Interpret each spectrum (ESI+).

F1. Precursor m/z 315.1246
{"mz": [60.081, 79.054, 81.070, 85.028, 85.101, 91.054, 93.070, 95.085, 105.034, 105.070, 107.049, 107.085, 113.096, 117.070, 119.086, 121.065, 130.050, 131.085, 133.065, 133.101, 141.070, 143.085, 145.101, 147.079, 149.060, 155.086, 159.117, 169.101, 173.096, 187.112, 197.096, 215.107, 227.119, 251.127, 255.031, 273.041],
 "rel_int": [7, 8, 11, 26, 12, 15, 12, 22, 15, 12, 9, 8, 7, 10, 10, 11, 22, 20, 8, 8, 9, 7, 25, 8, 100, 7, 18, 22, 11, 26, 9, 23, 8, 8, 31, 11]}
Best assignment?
Small ions: 169.101 C13H13+, 159.117 C12H15+, 155.086 C12H11+, 145.101 C11H13+, 143.085 C11H11+, 141.070 C11H9+, 133.101 C10H13+, 131.085 C10H11+, 121.065 C8H9O+, 119.086 C9H11+, 117.070 C9H9+, 113.096 C7H13O+, 107.085 C8H11+, 107.049 C7H7O+, 105.070 C8H9+, 95.085 C7H11+, 93.070 C7H9+, 91.054 C7H7+, 85.101 C6H13+, 85.028 C4H5O2+, 81.070 C6H9+, 79.054 C6H7+, 60.081 C3H10N+. Formula: undetermined. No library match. Elutes at 206 s.

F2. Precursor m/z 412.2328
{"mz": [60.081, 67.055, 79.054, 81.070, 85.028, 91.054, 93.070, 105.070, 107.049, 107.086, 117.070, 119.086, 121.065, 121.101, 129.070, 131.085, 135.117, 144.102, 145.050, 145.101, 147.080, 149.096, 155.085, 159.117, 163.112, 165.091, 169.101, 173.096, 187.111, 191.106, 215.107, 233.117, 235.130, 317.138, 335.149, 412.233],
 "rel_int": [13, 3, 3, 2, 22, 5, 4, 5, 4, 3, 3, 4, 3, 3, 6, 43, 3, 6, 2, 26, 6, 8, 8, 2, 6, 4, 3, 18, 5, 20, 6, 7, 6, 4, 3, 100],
 "ion": ["C3H10N+", "C5H7+", "C6H7+", "C6H9+", "C4H5O2+", "C7H7+", "C7H9+", "C8H9+", "C7H7O+", "C8H11+", "C9H9+", "C9H11+", "C8H9O+", "C9H13+", "C10H9+", "C10H11+", "C10H15+", "C7H14NO2+", "C6H9O4+", "C11H13+", "C10H11O+", "C10H13O+", "C12H11+", "C12H15+", "C11H15O+", "C10H13O2+", "C13H13+", "C12H13O+", "C13H15O+", "C12H15O2+", "C14H15O2+ loss of C7H19NO5", "C14H17O3+ loss of C7H17NO4", "", "C18H21O5+ loss of C3H13NO2", "C18H23O6+ loss of C3H11NO", "precursor"]}
Annotation?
Likely formula C21H33NO7 ([M+H]+, ion C21H34NO7+). Elutes at 207 s.

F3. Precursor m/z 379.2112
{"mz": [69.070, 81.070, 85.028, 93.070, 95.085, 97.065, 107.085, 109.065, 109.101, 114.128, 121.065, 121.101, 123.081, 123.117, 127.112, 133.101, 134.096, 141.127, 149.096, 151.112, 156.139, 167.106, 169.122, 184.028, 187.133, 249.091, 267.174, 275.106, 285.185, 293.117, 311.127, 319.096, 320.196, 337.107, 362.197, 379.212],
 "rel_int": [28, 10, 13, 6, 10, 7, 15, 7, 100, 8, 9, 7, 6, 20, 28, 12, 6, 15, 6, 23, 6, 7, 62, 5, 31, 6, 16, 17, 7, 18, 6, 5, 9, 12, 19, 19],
 "ion": ["C5H9+", "C6H9+", "C4H5O2+", "C7H9+", "C7H11+", "C6H9O+", "C8H11+", "C7H9O+", "C8H13+", "", "C8H9O+", "C9H13+", "C8H11O+", "C9H15+", "C8H15O+", "C10H13+", "", "C9H17O+", "C10H13O+", "C10H15O+", "", "C10H15O2+", "C10H17O2+", "", "C10H19O3+ loss of C11H12O3", "", "C19H23O+ loss of C2H8O5", "", "C19H25O2+ loss of C2H6O4", "", "", "", "", "", "", "precursor"]}
Best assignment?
Likely formula C21H30O6 ([M+H]+, ion C21H31O6+). Elutes at 198 s.

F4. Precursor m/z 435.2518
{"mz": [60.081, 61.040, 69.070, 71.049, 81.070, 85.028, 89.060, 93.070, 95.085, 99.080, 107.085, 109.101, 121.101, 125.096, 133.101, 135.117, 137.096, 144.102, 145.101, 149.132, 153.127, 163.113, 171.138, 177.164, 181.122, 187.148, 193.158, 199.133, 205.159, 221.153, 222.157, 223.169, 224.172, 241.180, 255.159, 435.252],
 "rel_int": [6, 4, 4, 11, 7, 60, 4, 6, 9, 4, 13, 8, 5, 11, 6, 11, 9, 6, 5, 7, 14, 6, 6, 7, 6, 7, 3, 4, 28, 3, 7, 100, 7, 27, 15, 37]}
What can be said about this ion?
Tentative formulas, best first: C28H35O4+ (score 0.69, explains 90%); C20H39N2O6S+ (score 0.21, explains 97%). Assuming C28H35O4+: peaks explained: 255.159 C14H23O4+, 241.180 C14H25O3+, 223.169 C14H23O2+, 205.159 C14H21O+, 199.133 C11H19O3+, 187.148 C14H19+, 181.122 C11H17O2+, 177.164 C13H21+, 171.138 C10H19O2+, 163.113 C11H15O+, 153.127 C10H17O+, 149.132 C11H17+, 145.101 C11H13+, 137.096 C9H13O+, 135.117 C10H15+, 133.101 C10H13+, 125.096 C8H13O+, 121.101 C9H13+, 109.101 C8H13+, 107.085 C8H11+, 99.080 C6H11O+, 95.085 C7H11+, 93.070 C7H9+, 85.028 C4H5O2+, 81.070 C6H9+, 71.049 C4H7O+, 69.070 C5H9+. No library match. Elutes at 201 s.

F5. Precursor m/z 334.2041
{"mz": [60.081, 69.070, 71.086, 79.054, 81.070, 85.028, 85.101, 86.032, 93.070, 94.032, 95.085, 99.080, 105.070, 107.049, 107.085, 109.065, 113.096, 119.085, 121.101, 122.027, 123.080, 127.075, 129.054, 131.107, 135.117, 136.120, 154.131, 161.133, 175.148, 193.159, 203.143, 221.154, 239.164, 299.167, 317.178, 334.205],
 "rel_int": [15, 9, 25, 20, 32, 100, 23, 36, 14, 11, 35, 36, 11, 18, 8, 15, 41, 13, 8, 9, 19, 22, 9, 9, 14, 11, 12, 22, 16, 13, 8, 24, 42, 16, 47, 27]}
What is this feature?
Losses from the precursor: NH3 to 317.178, H2O + NH3 to 299.167. Tentative formulas, best first: C16H32NO4S+ (score 0.87, explains 94%). Assuming C16H32NO4S+: peaks explained: 317.178 C16H29O4S+, 299.167 C16H27O3S+, 239.164 C14H23O3+, 221.154 C14H21O2+, 203.143 C14H19O+, 193.159 C13H21O+, 175.148 C13H19+, 161.133 C12H17+, 135.117 C10H15+, 131.107 C7H15O2+, 129.054 C6H9O3+, 127.075 C7H11O2+, 123.080 C8H11O+, 122.027 C3H8NO2S+, 121.101 C9H13+, 119.085 C9H11+, 113.096 C7H13O+, 109.065 C7H9O+, 107.085 C8H11+, 107.049 C7H7O+, 105.070 C8H9+, 99.080 C6H11O+, 95.085 C7H11+, 94.032 C2H8NOS+, 93.070 C7H9+, 85.101 C6H13+, 85.028 C4H5O2+, 81.070 C6H9+, 79.054 C6H7+, 71.086 C5H11+, 69.070 C5H9+, 60.081 C3H10N+. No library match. Elutes at 203 s.

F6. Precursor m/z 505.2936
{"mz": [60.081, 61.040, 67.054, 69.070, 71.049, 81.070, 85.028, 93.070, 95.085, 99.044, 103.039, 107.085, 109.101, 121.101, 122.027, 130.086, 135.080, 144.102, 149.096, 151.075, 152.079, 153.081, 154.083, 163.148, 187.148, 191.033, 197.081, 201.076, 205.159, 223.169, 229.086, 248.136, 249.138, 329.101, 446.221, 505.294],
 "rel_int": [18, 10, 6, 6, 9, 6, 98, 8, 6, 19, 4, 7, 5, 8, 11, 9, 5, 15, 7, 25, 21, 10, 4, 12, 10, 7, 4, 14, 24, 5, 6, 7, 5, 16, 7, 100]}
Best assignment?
Small ions: 163.148 C12H19+, 149.096 C10H13O+, 144.102 C7H14NO2+, 130.086 C6H12NO2+, 121.101 C9H13+, 107.085 C8H11+, 99.044 C5H7O2+, 95.085 C7H11+, 93.070 C7H9+, 85.028 C4H5O2+, 81.070 C6H9+, 71.049 C4H7O+, 69.070 C5H9+, 67.054 C5H7+, 60.081 C3H10N+. Tentative formulas, best first: C24H45N2O7S+ (score 0.18, explains 91%). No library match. Elutes at 207 s.

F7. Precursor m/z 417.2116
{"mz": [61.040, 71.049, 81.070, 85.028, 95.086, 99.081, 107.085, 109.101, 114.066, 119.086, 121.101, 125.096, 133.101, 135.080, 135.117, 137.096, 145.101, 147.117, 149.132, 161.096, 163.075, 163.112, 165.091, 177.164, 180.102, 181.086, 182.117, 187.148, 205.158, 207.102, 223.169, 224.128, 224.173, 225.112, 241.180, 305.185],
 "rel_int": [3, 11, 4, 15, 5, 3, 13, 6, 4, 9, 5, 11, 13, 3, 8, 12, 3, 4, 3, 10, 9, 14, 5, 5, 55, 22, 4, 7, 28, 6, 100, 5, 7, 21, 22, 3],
 "ion": ["", "C4H7O+", "C6H9+", "C4H5O2+", "C7H11+", "", "C8H11+", "C8H13+", "", "C9H11+", "C9H13+", "C8H13O+", "C10H13+", "", "C10H15+", "C9H13O+", "", "", "", "C11H13O+", "C10H11O2+", "C11H15O+", "C10H13O2+", "C13H21+", "", "C10H13O3+", "", "C14H19+", "C14H21O+", "C12H15O3+", "C14H23O2+ loss of C6H10O7", "", "", "C12H17O4+ loss of C8H16O5", "C14H25O3+ loss of C6H8O6", ""]}
What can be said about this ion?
Likely formula C20H32O9 ([M+H]+, ion C20H33O9+). Elutes at 202 s.

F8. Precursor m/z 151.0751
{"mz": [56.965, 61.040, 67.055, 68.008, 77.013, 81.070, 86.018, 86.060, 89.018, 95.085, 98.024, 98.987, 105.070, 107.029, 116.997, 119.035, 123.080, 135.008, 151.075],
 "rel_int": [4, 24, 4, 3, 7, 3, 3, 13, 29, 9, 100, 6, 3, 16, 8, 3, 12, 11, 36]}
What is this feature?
Ion formula C9H11O2+; adduct and structure open. This scan alone may not settle the call. Much of the strong signal is not assigned to this ion. Elutes at 205 s.

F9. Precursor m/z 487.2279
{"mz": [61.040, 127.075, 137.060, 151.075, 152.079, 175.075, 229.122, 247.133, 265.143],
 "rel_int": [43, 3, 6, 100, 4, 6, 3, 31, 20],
 "ion": ["", "", "C8H9O2+", "C9H11O2+", "", "C11H11O2+", "", "C15H19O3+", "C15H21O4+"]}
Annotation?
Ion formula probably C22H35N2O10+. Another ion of the same compound would help confirm this. Elutes at 204 s.

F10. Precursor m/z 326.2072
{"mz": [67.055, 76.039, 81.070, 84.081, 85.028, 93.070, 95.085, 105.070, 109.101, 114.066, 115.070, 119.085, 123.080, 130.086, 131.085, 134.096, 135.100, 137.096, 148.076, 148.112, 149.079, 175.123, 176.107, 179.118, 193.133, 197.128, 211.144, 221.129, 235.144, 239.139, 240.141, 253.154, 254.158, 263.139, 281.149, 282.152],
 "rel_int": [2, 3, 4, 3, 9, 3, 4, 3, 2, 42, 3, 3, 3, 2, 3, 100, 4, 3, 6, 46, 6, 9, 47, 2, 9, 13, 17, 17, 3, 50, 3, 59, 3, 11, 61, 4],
 "ion": ["", "", "C6H9+", "", "C4H5O2+", "", "C7H11+", "", "", "C4H8N3O+", "", "", "", "", "", "C9H12N+ loss of C7H16N2O4", "", "", "C9H10NO+ loss of C7H18N2O3", "C10H14N+ loss of C6H14N2O4", "", "C11H15N2+ loss of C5H13NO4", "C11H14NO+ loss of C5H14N2O3", "", "C11H17N2O+ loss of C5H11NO3", "C10H17N2O2+ loss of C6H11NO2", "C11H19N2O2+ loss of C5H9NO2", "C12H17N2O2+ loss of C4H11NO2", "", "C12H19N2O3+ loss of C4H9NO", "", "C13H21N2O3+ loss of C3H7NO", "", "C14H19N2O3+ loss of C2H9NO", "C14H21N2O4+ loss of C2H7N", ""]}
Best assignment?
Ion formula probably C16H28N3O4+. Elutes at 199 s.

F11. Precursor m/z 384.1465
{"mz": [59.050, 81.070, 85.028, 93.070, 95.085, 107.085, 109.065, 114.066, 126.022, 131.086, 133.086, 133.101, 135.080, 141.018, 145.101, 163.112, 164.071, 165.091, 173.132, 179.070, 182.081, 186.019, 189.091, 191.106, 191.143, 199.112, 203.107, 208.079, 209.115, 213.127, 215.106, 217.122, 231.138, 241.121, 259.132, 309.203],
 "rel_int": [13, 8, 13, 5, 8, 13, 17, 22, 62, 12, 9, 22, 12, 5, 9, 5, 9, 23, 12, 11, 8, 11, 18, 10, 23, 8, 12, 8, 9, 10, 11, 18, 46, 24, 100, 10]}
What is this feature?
Tentative formulas, best first: C21H23ClN3O2+ (score 0.83, explains 100%); C18H26NO6S+ (score 0.16, explains 95%). If right, neutral C21H22ClN3O2, [M+H]+. Assuming C21H23ClN3O2+: assigned ions: 241.121 C16H17O2+, 231.138 C15H19O2+, 217.122 C14H17O2+, 215.106 C14H15O2+, 213.127 C15H17O+, 203.107 C13H15O2+, 199.112 C14H15O+, 191.143 C13H19O+, 191.106 C12H15O2+, 189.091 C12H13O2+, 173.132 C13H17+, 165.091 C10H13O2+, 164.071 C9H10NO2+, 163.112 C11H15O+, 145.101 C11H13+, 135.080 C9H11O+, 133.101 C10H13+, 131.086 C10H11+, 114.066 C4H8N3O+, 109.065 C7H9O+, 107.085 C8H11+, 95.085 C7H11+, 93.070 C7H9+, 85.028 C4H5O2+, 81.070 C6H9+, 59.050 C3H7O+. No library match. Elutes at 204 s.

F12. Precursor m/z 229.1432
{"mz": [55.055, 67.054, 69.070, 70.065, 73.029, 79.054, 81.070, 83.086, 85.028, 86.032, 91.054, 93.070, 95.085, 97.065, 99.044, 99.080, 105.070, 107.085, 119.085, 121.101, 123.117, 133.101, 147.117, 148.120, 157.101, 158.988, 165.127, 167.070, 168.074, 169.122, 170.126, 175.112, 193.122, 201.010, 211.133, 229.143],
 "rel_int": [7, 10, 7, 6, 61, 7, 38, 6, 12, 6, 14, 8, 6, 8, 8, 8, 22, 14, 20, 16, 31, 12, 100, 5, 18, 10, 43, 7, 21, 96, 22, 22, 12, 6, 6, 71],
 "ion": ["C4H7+ loss of C8H14O4", "C5H7+ loss of C7H14O4", "C5H9+ loss of C7H12O4", "", "C3H5O2+ loss of C9H16O2", "C6H7+ loss of C6H14O4", "C6H9+ loss of C6H12O4", "C6H11+ loss of C6H10O4", "C4H5O2+ loss of C8H16O2", "", "C7H7+ loss of C5H14O4", "C7H9+ loss of C5H12O4", "C7H11+ loss of C5H10O4", "C6H9O+ loss of C6H12O3", "C5H7O2+ loss of C7H14O2", "C6H11O+ loss of C6H10O3", "C8H9+ loss of C4H12O4", "C8H11+ loss of C4H10O4", "C9H11+ loss of C3H10O4", "C9H13+ loss of C3H8O4", "C9H15+ loss of C3H6O4", "C10H13+ loss of C2H8O4", "C11H15+ loss of CH6O4", "", "C12H13+ loss of H8O4", "", "C11H17O+ loss of CH2O2 + H2O", "C9H11O3+ loss of C3H10O", "", "C10H17O2+ loss of C2H4O2", "", "C12H15O+ loss of 3 H2O", "C12H17O2+ loss of 2 H2O", "", "C12H19O3+ loss of H2O", "precursor"]}
Annotation?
Likely the lipid FA 12:2;O2 (C12H20O4, [M+H]+). Elutes at 202 s.

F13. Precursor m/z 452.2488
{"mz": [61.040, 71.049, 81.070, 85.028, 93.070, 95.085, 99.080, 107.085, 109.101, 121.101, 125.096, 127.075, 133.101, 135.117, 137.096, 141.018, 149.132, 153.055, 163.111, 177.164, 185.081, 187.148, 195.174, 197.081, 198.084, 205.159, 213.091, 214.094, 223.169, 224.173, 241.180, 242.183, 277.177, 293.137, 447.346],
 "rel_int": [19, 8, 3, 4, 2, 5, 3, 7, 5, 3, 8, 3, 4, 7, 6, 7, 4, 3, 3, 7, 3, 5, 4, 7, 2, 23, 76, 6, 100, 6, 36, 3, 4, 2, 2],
 "ion": ["", "C4H7O+", "", "C4H5O2+", "", "C7H11+", "", "C8H11+", "C8H13+", "", "C8H13O+", "", "", "C10H15+", "C9H13O+", "C6H5O4+", "C11H17+", "", "", "C13H21+", "", "C14H19+", "", "C10H13O4+", "", "C14H21O+", "C14H13O2+", "", "C14H23O2+", "", "C14H25O3+", "", "", "", ""]}
Identity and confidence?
Likely formula C20H34O10 ([M+NH4]+, ion C20H38NO10+). Elutes at 201 s.

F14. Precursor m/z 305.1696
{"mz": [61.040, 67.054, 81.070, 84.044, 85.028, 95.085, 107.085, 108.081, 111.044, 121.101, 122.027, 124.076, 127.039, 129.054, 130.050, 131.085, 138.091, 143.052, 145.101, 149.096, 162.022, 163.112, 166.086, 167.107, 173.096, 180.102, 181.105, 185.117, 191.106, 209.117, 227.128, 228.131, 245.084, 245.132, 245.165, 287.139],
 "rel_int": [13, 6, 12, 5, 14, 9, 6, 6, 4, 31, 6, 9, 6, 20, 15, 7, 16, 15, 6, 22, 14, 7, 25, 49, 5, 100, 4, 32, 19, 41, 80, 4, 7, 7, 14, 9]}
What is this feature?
Small ions: 163.112 C11H15O+, 149.096 C10H13O+, 145.101 C11H13+, 138.091 C8H12NO+, 131.085 C10H11+, 130.050 C5H8NO3+, 129.054 C6H9O3+, 127.039 C6H7O3+, 124.076 C7H10NO+, 121.101 C9H13+, 108.081 C7H10N+, 107.085 C8H11+, 95.085 C7H11+, 85.028 C4H5O2+, 81.070 C6H9+, 67.054 C5H7+. Tentative formulas, best first: C13H25N2O6+ (score 0.18, explains 85%). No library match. Elutes at 203 s.

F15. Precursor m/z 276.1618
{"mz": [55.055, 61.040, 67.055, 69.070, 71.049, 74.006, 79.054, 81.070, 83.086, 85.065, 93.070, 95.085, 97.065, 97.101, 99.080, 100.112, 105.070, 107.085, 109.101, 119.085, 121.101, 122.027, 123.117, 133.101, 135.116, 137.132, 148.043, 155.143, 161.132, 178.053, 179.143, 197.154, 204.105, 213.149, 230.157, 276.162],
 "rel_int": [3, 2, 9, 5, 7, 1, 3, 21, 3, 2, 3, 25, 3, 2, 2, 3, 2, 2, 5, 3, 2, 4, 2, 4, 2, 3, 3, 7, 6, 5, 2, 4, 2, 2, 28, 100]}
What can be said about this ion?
Losses from the precursor: CH2O2 to 230.157. Tentative formulas, best first: C13H26NO3S+ (score 0.86, explains 100%). If right, neutral C13H25NO3S, [M+H]+. Assuming C13H26NO3S+: fragment formulas: 230.157 C12H24NOS+, 213.149 C12H21O3+, 204.105 C9H18NO2S+, 197.154 C12H21O2+, 179.143 C12H19O+, 178.053 C6H12NO3S+, 161.132 C12H17+, 155.143 C10H19O+, 148.043 C5H10NO2S+, 137.132 C10H17+, 135.116 C10H15+, 133.101 C10H13+, 123.117 C9H15+, 122.027 C3H8NO2S+, 121.101 C9H13+, 119.085 C9H11+, 109.101 C8H13+, 107.085 C8H11+, 105.070 C8H9+, 100.112 C6H14N+, 99.080 C6H11O+, 97.101 C7H13+, 97.065 C6H9O+, 95.085 C7H11+, 93.070 C7H9+, 85.065 C5H9O+, 83.086 C6H11+, 81.070 C6H9+, 79.054 C6H7+, 74.006 C2H4NS+, 71.049 C4H7O+, 69.070 C5H9+, 67.055 C5H7+, 55.055 C4H7+. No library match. Elutes at 208 s.

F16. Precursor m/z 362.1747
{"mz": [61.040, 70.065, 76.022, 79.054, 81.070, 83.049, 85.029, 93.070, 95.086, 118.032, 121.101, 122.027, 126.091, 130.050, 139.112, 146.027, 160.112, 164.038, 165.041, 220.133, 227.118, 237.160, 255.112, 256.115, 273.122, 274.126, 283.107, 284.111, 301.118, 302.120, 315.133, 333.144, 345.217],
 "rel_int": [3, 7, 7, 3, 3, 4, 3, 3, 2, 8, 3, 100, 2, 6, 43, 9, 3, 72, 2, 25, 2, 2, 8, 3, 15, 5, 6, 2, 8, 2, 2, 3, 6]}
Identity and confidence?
Small ions: 139.112 C9H15O+, 130.050 C5H8NO3+, 70.065 C4H8N+. Formula: undetermined. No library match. Elutes at 203 s.

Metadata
Sample origin: Homo sapiens
MS platform: Q Exactive
Method: C18 RP-UHPLC, positive mode, Q Exactive
Material: urine
Title: IIN - Seed Urine Data
Keywords: Urine, Diabetes, Human
Accession: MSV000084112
